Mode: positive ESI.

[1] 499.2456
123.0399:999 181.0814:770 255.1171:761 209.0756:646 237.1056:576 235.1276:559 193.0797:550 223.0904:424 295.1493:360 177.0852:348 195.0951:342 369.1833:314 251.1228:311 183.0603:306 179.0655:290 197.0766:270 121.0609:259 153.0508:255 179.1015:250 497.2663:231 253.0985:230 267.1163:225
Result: Ion formula probably C23H40NaO10+. This scan alone may not settle the call. Observed at 11.7 min.
Fragment ions: 369.1833 C17H30NaO7+ loss of C6H10O3; 295.1493 C14H24NaO5+; 267.1163 C21H15+; 251.1228 C12H20NaO4+; 235.1276 C12H20NaO3+; 209.0756 C9H14NaO4+; 197.0766 C8H14NaO4+; 183.0603 C7H12NaO4+; 181.0814 C8H14NaO3+; 179.0655 C8H12NaO3+; 153.0508 C6H10NaO3+; 123.0399 C5H8NaO2+; 121.0609 C6H10NaO+

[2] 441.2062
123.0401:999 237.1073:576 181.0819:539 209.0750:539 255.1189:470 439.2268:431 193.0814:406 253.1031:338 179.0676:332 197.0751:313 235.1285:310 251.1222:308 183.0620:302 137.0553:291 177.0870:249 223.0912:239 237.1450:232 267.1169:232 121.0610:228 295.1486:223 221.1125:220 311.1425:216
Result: C20H34NaO9+; most likely C20H34O9 as [M+Na]+. No structure assigned. This scan alone may not settle the call. Observed at 11.8 min.
Fragment ions: 311.1425 C14H24NaO6+ loss of C6H10O3; 295.1486 C14H24NaO5+ loss of C6H10O4; 267.1169 C12H20NaO5+ loss of C8H14O4; 255.1189 C11H20NaO5+ loss of C9H14O4; 253.1031 C11H18NaO5+ loss of C9H16O4; 251.1222 C12H20NaO4+ loss of C8H14O5; 237.1450 C12H22NaO3+; 237.1073 C11H18NaO4+; 235.1285 C12H20NaO3+; 223.0912 C10H16NaO4+; 221.1125 C11H18NaO3+; 193.0814 C9H14NaO3+; 183.0620 C7H12NaO4+; 181.0819 C8H14NaO3+; 179.0676 C8H12NaO3+; 177.0870 C9H14NaO2+; 137.0553 C6H10NaO2+; 123.0401 C5H8NaO2+; 121.0610 C6H10NaO+

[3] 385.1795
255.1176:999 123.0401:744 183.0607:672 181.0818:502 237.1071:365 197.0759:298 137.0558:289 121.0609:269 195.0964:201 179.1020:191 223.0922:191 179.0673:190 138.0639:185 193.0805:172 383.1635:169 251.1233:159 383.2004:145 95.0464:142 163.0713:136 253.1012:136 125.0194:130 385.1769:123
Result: Ion formula probably C17H30NaO8+. Observed at 11.8 min.
Fragment ions: 255.1176 C11H20NaO5+ loss of C6H10O3; 253.1012 C11H18NaO5+ loss of C6H12O3; 251.1233 C12H20NaO4+ loss of C5H10O4; 237.1071 C11H18NaO4+ loss of C6H12O4; 223.0922 C10H16NaO4+ loss of C7H14O4; 197.0759 C8H14NaO4+ loss of C9H16O4; 195.0964 C9H16NaO3+ loss of C8H14O5; 183.0607 C7H12NaO4+; 181.0818 C8H14NaO3+; 179.1020 C9H16NaO2+; 179.0673 C8H12NaO3+; 163.0713 C8H12NaO2+; 137.0558 C6H10NaO2+; 125.0194 C4H6NaO3+; 123.0401 C5H8NaO2+; 121.0609 C6H10NaO+; 95.0464 C4H8NaO+

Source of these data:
Sample origin: Mus musculus
Acquired on: maXis
Preparation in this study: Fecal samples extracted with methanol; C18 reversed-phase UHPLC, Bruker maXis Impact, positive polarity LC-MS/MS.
Run details: method: C18 RP-UHPLC, positive mode, maXis Impact; extract: methanol; material: feces
Dataset: SEED Mouse Fecal
